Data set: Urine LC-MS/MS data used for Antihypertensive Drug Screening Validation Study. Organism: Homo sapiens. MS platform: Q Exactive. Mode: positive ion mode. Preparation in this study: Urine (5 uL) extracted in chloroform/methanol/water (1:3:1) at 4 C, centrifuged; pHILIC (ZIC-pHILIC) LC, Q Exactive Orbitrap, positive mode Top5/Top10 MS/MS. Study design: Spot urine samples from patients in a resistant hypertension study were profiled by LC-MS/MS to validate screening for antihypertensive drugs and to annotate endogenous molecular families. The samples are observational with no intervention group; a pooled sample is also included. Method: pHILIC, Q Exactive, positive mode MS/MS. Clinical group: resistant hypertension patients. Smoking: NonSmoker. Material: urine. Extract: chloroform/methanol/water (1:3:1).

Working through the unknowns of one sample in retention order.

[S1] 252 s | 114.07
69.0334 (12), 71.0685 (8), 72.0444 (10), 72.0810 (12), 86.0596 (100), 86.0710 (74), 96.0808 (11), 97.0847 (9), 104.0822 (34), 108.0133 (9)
Unassigned.

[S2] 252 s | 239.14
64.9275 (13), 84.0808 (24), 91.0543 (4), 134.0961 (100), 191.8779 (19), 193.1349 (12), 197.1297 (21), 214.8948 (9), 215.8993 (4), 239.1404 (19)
Low-mass fragments fit 134.0961 C9H12N+, 84.0808 C5H10N+. Possible markers: 84.0808 (lysine or pipecolate immonium).

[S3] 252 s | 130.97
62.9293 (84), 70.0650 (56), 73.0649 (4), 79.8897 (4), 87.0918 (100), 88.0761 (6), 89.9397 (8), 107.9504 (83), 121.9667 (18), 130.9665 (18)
Likely inorganic or metal-containing ion.

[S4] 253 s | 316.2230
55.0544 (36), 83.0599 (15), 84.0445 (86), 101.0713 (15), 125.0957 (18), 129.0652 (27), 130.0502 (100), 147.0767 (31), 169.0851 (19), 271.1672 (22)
Low-mass fragments fit 147.0767 C5H11N2O3+, 130.0502 C5H8NO3+, 101.0713 C4H9N2O+, 84.0445 C4H6NO+, 83.0599 C4H7N2+, 55.0544 C4H7+. Possible markers: 84.0445 (glutamate or glutamine fragment).

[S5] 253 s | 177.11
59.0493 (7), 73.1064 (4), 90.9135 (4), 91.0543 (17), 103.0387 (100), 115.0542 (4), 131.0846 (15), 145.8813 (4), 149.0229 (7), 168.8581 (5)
Low-mass fragments fit 103.0387 C4H7O3+.

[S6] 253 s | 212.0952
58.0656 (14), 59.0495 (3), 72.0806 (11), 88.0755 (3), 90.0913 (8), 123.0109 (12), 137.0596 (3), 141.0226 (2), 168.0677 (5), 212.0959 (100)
Low-mass fragments fit 90.0913 C4H12NO+, 88.0755 C4H10NO+, 72.0806 C4H10N+, 59.0495 C3H7O+, 58.0656 C3H8N+.

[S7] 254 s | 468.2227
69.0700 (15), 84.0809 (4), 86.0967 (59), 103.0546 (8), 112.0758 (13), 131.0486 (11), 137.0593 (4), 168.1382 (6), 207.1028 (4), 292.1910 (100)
Low-mass fragments fit 168.1382 C10H18NO+, 112.0758 C6H10NO+, 103.0546 C8H7+, 86.0967 C5H12N+, 69.0700 C5H9+. Possible markers: 86.0967 (leucine or isoleucine immonium).

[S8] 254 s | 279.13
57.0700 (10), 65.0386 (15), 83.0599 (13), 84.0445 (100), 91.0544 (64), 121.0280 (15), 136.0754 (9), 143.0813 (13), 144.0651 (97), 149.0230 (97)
Low-mass fragments fit 144.0651 C6H10NO3+, 143.0813 C6H11N2O2+, 136.0754 C8H10NO+, 91.0544 C7H7+, 84.0445 C4H6NO+, 83.0599 C4H7N2+, 65.0386 C5H5+, 57.0700 C4H9+. Possible markers: 91.0544 (benzyl or tropylium), 84.0445 (glutamate or glutamine fragment).

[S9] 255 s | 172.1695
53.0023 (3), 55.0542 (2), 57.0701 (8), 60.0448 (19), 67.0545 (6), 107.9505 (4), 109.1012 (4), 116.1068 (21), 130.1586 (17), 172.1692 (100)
Low-mass fragments fit 130.1586 C8H20N+, 116.1068 C6H14NO+, 60.0448 C2H6NO+, 57.0701 C4H9+, 55.0542 C4H7+.

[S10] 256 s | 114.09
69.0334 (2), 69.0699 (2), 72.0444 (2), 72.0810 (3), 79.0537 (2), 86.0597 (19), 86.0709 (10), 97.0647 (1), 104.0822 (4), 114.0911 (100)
Low-mass fragments fit 97.0647 C6H9O+, 86.0709 C3H8N3+, 86.0597 C4H8NO+, 72.0810 C4H10N+, 72.0444 C3H6NO+, 69.0699 C5H9+, 69.0334 C4H5O+.

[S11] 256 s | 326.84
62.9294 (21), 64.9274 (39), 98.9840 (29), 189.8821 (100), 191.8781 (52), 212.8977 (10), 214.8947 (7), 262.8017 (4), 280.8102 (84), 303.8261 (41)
Likely inorganic or metal-containing ion.

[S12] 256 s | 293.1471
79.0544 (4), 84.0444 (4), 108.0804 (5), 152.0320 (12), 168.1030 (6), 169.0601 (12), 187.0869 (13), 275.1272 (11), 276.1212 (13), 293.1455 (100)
Low-mass fragments fit 108.0804 C7H10N+, 84.0444 C4H6NO+, 79.0544 C6H7+. Possible markers: 84.0444 (glutamate or glutamine fragment).

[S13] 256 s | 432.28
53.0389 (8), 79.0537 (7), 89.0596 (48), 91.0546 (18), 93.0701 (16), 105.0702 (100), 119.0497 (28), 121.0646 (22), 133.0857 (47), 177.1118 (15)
Low-mass fragments fit 133.0857 C6H13O3+, 121.0646 C8H9O+, 105.0702 C8H9+, 93.0701 C7H9+, 91.0546 C7H7+, 89.0596 C4H9O2+, 79.0537 C6H7+, 53.0389 C4H5+. Possible markers: 133.0857 (polyethylene glycol unit), 91.0546 (benzyl or tropylium), 89.0596 (polyethylene glycol unit).

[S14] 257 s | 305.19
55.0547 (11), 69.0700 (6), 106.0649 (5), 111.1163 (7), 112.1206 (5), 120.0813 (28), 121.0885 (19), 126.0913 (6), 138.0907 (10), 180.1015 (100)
Low-mass fragments fit 126.0913 C7H12NO+, 111.1163 C8H15+, 69.0700 C5H9+, 55.0547 C4H7+.

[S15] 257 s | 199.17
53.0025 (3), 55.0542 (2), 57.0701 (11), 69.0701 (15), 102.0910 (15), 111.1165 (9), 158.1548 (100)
Low-mass fragments fit 111.1165 C8H15+, 69.0701 C5H9+, 57.0701 C4H9+.

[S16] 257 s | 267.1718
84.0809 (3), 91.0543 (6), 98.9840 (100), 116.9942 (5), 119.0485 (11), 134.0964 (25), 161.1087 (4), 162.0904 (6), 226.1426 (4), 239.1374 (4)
Low-mass fragments fit 134.0964 C9H12N+, 91.0543 C7H7+.

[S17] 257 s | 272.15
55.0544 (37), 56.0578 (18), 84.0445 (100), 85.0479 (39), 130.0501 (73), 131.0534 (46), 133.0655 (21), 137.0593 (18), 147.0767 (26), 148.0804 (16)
Low-mass fragments fit 130.0501 C5H8NO3+, 84.0445 C4H6NO+, 55.0544 C4H7+. Possible markers: 84.0445 (glutamate or glutamine fragment).

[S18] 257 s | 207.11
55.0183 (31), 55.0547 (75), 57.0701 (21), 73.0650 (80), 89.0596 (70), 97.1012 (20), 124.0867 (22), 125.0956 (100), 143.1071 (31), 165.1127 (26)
Low-mass fragments fit 143.1071 C8H15O2+, 97.1012 C7H13+, 89.0596 C4H9O2+, 73.0650 C4H9O+, 57.0701 C4H9+, 55.0547 C4H7+, 55.0183 C3H3O+. Possible markers: 89.0596 (polyethylene glycol unit).

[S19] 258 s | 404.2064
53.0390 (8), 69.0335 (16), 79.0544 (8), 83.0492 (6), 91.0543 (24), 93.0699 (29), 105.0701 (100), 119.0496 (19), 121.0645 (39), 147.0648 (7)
Low-mass fragments fit 121.0645 C8H9O+, 105.0701 C8H9+, 93.0699 C7H9+, 91.0543 C7H7+, 83.0492 C5H7O+, 79.0544 C6H7+, 69.0335 C4H5O+, 53.0390 C4H5+. Possible markers: 91.0543 (benzyl or tropylium). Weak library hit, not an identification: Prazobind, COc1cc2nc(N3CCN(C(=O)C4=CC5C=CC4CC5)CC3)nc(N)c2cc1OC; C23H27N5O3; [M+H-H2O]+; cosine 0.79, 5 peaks.

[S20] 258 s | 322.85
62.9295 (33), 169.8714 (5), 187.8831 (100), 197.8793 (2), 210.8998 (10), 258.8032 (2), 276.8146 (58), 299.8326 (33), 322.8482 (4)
Likely inorganic or metal-containing ion.

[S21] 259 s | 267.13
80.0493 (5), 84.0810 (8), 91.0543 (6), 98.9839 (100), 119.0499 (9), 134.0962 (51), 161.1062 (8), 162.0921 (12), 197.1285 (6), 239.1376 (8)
Low-mass fragments fit 84.0810 C5H10N+.

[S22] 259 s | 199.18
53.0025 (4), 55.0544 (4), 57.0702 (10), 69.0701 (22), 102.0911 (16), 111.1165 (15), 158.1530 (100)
Low-mass fragments fit 111.1165 C8H15+, 102.0911 C5H12NO+, 69.0701 C5H9+, 57.0702 C4H9+.

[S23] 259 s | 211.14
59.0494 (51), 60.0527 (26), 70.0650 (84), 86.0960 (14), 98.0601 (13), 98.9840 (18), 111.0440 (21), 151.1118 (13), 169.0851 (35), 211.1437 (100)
Low-mass fragments fit 86.0960 C5H12N+, 70.0650 C4H8N+, 59.0494 C3H7O+. Possible markers: 86.0960 (leucine or isoleucine immonium), 70.0650 (proline immonium).

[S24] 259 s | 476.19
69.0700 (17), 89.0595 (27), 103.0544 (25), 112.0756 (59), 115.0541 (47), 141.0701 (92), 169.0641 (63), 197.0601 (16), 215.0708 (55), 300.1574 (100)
Low-mass fragments fit 141.0701 C11H9+, 115.0541 C9H7+, 112.0756 C6H10NO+, 103.0544 C8H7+, 89.0595 C4H9O2+, 69.0700 C5H9+. Possible markers: 89.0595 (polyethylene glycol unit).

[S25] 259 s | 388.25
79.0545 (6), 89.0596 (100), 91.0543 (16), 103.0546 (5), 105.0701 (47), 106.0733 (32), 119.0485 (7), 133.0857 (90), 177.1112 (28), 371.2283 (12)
Low-mass fragments fit 133.0857 C6H13O3+, 105.0701 C8H9+, 91.0543 C7H7+, 89.0596 C4H9O2+, 79.0545 C6H7+. Possible markers: 133.0857 (polyethylene glycol unit), 91.0543 (benzyl or tropylium), 89.0596 (polyethylene glycol unit).

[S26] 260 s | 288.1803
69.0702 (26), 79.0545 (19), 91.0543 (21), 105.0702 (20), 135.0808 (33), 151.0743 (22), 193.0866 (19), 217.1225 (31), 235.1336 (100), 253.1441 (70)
Low-mass fragments fit 105.0702 C8H9+, 79.0545 C6H7+, 69.0702 C5H9+.

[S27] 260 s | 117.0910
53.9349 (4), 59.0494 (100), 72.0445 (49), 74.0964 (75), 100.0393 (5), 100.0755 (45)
The ion at 59.0494 would be the monomer if this is a proton-bound dimer. Low-mass fragments fit 72.0445 C3H6NO+, 59.0494 C3H7O+.

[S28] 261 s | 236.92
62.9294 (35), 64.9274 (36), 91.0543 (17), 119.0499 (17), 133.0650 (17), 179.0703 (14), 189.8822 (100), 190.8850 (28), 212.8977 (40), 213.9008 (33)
Likely inorganic or metal-containing ion.

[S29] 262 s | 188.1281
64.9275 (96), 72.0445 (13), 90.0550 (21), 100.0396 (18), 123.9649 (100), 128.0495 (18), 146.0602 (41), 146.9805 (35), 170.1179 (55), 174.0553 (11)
Low-mass fragments fit 170.1179 C9H16NO2+, 100.0396 C4H6NO2+, 90.0550 C3H8NO2+, 72.0445 C3H6NO+.

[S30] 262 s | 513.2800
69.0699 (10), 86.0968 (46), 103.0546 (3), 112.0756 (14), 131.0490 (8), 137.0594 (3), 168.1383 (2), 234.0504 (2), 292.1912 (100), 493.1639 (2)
Low-mass fragments fit 112.0756 C6H10NO+, 86.0968 C5H12N+, 69.0699 C5H9+. Possible markers: 86.0968 (leucine or isoleucine immonium).
